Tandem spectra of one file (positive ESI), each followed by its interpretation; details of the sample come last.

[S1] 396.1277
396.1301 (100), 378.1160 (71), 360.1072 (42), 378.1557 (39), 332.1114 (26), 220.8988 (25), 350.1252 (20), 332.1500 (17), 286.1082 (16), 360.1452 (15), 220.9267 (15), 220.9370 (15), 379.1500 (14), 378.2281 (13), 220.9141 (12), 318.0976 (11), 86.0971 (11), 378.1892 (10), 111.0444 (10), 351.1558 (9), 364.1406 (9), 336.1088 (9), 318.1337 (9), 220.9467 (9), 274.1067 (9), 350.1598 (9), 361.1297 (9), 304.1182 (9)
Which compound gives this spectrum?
Precursor loses 2 H2O to 360.1072, CH2O2 + H2O to 332.1114. By mass alone: 111.0444 C6H7O2+. Elutes at 3.4 min.

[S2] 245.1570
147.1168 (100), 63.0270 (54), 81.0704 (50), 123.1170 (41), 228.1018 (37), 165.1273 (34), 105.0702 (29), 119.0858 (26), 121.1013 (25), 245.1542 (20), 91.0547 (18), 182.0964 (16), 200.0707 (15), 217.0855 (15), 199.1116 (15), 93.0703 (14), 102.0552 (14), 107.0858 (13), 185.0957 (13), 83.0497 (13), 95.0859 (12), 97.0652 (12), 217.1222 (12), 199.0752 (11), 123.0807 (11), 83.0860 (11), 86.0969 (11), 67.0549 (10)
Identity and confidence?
By mass alone: 123.1170 C9H15+, 97.0652 C6H9O+, 95.0859 C7H11+, 86.0969 C5H12N+, 83.0860 C6H11+, 83.0497 C5H7O+, 81.0704 C6H9+. Elutes at 3.5 min.

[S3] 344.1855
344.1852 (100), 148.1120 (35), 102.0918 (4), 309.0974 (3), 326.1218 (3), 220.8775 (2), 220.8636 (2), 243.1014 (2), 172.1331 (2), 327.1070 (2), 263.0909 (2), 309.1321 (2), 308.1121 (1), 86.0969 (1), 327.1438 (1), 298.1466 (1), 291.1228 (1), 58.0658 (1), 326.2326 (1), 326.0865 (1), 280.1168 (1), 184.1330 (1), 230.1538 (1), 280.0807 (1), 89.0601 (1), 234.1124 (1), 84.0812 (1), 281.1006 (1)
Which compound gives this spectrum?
Best ion formula, uncertain: C20H26NO4+. Elutes at 3.5 min.
Peaks: 102.0918 C5H12NO+ | 148.1120 C10H14N+ | 172.1331 C9H18NO2+ | 243.1014 C15H15O3+ | 344.1852 C20H26NO4+ precursor

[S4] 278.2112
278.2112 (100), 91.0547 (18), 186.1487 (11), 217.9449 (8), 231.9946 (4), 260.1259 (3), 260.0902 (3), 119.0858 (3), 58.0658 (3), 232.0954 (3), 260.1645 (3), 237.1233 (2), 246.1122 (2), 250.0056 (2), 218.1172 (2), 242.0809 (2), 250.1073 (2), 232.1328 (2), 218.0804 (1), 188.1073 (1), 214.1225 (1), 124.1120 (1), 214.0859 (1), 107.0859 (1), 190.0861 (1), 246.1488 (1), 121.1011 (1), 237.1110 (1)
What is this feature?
Likely formula C17H28NO2 ([M]+, ion C17H28NO2+). This scan alone may not settle the call. Elutes at 3.5 min.
Peaks: 58.0658 C3H8N+ | 91.0547 C7H7+ | 107.0859 C8H11+ | 119.0858 C9H11+ | 121.1011 C9H13+ | 124.1120 C8H14N+ | 186.1487 C10H20NO2+ (C7H8 lost) | 278.2112 C17H28NO2+ precursor
Structure candidates, most likely first: 0.16 C[N+](C)(CCCCCCCC(=O)O)Cc1ccccc1 as [M]+ (in silico) | 0.04 10-(benzylamino)decanoic acid, O=C(O)CCCCCCCCCNCc1ccccc1 as [M+H]+ | 0.80 none of these

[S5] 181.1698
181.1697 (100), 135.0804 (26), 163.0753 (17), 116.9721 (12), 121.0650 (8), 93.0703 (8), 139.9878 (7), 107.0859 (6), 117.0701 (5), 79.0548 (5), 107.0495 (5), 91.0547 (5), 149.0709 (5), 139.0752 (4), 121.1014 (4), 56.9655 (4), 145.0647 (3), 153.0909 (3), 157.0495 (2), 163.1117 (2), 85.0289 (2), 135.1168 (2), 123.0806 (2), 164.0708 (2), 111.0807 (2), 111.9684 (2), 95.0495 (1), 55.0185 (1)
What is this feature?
By mass alone: 135.1168 C10H15+, 121.1014 C9H13+, 107.0859 C8H11+, 93.0703 C7H9+, 79.0548 C6H7+. Elutes at 3.5 min.

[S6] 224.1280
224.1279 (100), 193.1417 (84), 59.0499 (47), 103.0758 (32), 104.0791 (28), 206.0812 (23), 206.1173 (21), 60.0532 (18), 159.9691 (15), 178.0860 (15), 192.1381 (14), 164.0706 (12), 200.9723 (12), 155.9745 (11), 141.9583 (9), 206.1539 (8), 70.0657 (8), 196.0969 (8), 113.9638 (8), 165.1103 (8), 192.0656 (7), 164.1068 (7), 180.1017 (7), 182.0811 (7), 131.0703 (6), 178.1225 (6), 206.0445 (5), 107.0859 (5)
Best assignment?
Best ion formula, uncertain: C12H18NO3+. Elutes at 3.5 min.

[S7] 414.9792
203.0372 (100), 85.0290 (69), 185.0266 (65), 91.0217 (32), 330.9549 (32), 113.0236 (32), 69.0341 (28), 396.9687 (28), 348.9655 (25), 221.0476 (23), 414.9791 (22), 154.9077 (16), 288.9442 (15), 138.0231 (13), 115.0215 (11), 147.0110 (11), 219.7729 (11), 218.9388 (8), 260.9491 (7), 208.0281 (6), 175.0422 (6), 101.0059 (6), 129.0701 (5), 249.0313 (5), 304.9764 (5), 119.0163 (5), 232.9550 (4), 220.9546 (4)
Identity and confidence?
Precursor loses H2O to 396.9687. By mass alone: 129.0701 C10H9+, 113.0236 C5H5O3+, 85.0290 C4H5O2+. Elutes at 3.5 min.

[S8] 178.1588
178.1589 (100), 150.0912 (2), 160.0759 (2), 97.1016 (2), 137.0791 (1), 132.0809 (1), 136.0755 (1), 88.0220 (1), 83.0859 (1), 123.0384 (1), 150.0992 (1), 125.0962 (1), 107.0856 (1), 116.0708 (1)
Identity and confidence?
Best ion formula, uncertain: C12H20N+. Elutes at 3.6 min.

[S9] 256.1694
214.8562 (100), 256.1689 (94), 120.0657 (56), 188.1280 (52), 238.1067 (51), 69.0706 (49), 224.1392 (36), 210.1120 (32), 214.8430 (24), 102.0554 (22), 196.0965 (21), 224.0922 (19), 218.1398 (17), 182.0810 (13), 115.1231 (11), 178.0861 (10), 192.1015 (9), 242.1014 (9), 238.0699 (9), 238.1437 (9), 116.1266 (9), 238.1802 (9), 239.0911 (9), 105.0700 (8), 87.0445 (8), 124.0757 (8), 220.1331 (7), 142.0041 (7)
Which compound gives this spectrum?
By mass alone: 124.0757 C7H10NO+, 105.0700 C8H9+. Elutes at 3.6 min.

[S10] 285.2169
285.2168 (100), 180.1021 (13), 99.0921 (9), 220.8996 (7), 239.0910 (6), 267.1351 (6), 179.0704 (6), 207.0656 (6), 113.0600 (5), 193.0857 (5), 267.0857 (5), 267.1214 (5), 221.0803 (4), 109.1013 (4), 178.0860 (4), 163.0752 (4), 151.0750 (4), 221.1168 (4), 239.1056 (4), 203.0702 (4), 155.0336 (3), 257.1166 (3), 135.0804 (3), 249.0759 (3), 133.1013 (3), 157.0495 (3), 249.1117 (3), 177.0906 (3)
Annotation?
By mass alone: 135.0804 C9H11O+, 113.0600 C6H9O2+, 109.1013 C8H13+, 99.0921 C5H11N2+. Elutes at 3.6 min.

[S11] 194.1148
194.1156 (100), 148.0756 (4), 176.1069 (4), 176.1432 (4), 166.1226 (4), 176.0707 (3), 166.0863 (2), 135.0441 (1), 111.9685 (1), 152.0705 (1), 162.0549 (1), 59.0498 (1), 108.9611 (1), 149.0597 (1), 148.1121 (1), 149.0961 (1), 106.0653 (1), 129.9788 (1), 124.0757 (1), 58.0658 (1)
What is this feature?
The ion is C9H17NNaO2+. This ion alone may not settle the call. Elutes at 3.6 min.

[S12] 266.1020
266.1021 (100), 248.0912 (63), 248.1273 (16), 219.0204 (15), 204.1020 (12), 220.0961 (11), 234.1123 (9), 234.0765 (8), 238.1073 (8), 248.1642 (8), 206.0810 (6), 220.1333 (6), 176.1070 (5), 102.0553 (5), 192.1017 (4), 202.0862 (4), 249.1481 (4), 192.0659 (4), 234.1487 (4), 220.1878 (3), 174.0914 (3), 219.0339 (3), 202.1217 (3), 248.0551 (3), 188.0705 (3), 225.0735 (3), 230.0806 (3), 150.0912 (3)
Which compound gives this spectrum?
Likely formula C13H15NO5 ([M+H]+, ion C13H16NO5+). Elutes at 3.7 min.
Peaks: 102.0553 C4H8NO2+ | 150.0912 C9H12NO+ | 174.0914 C11H12NO+ (C2H4O4 lost) | 176.1070 C11H14NO+ (C2H2O4 lost) | 188.0705 C11H10NO2+ (C2H6O3 lost) | 192.0659 C10H10NO3+ (C3H6O2 lost) | 192.1017 C11H14NO2+ (C2H2O3 lost) | 202.0862 C12H12NO2+ (CH2O2 + H2O lost) | 204.1020 C12H14NO2+ (CH2O3 lost) | 206.0810 C11H12NO3+ (C2H4O2 lost) | 230.0806 C13H12NO3+ (2 H2O lost) | 234.0765 C12H12NO4+ (CH4O lost) | 238.1073 C12H16NO4+ (CO lost) | 248.0912 C13H14NO4+ (H2O lost) | 266.1021 C13H16NO5+ precursor

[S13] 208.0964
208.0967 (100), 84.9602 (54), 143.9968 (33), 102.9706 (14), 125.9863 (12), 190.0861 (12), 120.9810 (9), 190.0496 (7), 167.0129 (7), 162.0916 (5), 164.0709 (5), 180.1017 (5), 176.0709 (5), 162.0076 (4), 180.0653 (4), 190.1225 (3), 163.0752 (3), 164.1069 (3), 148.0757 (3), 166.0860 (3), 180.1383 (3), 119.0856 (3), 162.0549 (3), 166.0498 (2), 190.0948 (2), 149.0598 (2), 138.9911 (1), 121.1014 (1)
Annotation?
Best ion formula, uncertain: C11H14NO3+. This spectrum alone may not be enough to confirm it. Elutes at 3.7 min.

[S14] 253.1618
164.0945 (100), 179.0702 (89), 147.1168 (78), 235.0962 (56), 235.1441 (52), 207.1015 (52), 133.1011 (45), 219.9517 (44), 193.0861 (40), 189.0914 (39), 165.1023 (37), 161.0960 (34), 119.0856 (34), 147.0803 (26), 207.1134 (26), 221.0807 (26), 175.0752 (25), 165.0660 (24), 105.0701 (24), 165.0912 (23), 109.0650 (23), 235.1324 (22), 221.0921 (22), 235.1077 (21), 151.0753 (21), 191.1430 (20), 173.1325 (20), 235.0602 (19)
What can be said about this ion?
By mass alone: 147.1168 C11H15+, 133.1011 C10H13+, 119.0856 C9H11+, 109.0650 C7H9O+, 105.0701 C8H9+. Elutes at 3.7 min.

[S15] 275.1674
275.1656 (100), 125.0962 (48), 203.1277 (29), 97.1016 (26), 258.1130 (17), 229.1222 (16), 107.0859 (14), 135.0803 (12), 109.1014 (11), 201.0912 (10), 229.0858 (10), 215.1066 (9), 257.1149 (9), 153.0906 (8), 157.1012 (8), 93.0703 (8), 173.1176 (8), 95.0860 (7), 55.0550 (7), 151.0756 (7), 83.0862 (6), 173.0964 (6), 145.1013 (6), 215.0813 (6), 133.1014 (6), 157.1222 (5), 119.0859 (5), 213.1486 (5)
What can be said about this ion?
By mass alone: 173.1176 C9H17O3+, 157.1222 C9H17O2+, 125.0962 C8H13O+, 109.1014 C8H13+, 97.1016 C7H13+, 95.0860 C7H11+. Elutes at 3.8 min.

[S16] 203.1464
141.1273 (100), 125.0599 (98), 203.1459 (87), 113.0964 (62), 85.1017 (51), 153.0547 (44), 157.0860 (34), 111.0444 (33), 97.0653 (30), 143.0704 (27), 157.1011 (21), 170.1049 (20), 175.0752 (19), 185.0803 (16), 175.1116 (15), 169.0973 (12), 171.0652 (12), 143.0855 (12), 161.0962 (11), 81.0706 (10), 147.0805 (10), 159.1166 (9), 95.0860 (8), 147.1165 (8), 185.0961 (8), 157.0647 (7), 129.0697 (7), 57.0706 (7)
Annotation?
Best ion formula, uncertain: C11H23OS+. This spectrum alone may not be enough to confirm it. Elutes at 3.8 min.

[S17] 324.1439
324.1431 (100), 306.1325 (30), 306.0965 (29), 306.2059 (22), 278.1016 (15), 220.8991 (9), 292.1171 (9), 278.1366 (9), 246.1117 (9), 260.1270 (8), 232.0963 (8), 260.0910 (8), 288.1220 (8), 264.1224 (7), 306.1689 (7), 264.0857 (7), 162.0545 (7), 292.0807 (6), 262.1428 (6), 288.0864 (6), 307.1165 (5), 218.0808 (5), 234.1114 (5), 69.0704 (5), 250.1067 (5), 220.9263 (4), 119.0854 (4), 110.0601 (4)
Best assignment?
Likely formula C16H21NO6 ([M+H]+, ion C16H22NO6+). Elutes at 3.8 min.

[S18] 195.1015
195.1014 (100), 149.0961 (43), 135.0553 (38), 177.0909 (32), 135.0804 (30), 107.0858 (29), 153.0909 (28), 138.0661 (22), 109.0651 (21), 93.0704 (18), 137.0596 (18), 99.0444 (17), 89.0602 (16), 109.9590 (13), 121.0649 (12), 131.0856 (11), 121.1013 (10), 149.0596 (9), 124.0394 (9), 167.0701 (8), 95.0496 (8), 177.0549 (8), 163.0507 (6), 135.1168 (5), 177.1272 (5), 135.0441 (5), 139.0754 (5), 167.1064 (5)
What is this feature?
Likely formula C11H14O3 ([M+H]+, ion C11H15O3+). Elutes at 3.8 min.
Peaks: 93.0704 C7H9+ | 95.0496 C6H7O+ | 99.0444 C5H7O2+ (C6H8O lost) | 107.0858 C8H11+ (C3H4O3 lost) | 109.0651 C7H9O+ (C4H6O2 lost) | 121.0649 C8H9O+ (C3H6O2 lost) | 121.1013 C9H13+ (C2H2O3 lost) | 131.0856 C10H11+ (CH2O2 + H2O lost) | 135.0441 C8H7O2+ (C3H8O lost) | 135.0804 C9H11O+ (C2H4O2 lost) | 137.0596 C8H9O2+ (C3H6O lost) | 139.0754 C8H11O2+ (C3H4O lost) | 149.0596 C9H9O2+ (C2H6O lost) | 149.0961 C10H13O+ (CH2O2 lost) | 153.0909 C9H13O2+ (C2H2O lost) | 167.0701 C9H11O3+ (C2H4 lost) | 167.1064 C10H15O2+ (CO lost) | 177.0909 C11H13O2+ (H2O lost) | 195.1014 C11H15O3+ precursor

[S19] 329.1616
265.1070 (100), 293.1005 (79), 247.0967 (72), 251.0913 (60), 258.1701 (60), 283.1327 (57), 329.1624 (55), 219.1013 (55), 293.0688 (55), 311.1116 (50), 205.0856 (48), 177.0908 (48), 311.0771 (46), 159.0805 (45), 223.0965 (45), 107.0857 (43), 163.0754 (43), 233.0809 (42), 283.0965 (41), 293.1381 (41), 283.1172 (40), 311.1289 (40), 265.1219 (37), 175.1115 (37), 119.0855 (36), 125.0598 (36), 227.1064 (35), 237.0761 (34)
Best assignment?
Probably not a sample metabolite as such: calcium adduct ion, CaC13H30O5Na+. Elutes at 3.8 min.

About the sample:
Source given for the study: Synechococcus and Environmental
MS platform: Q-Exactive HF
Preparation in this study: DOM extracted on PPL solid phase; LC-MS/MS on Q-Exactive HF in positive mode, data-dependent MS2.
Method: Q-Exactive HF, positive mode, MS2
Study: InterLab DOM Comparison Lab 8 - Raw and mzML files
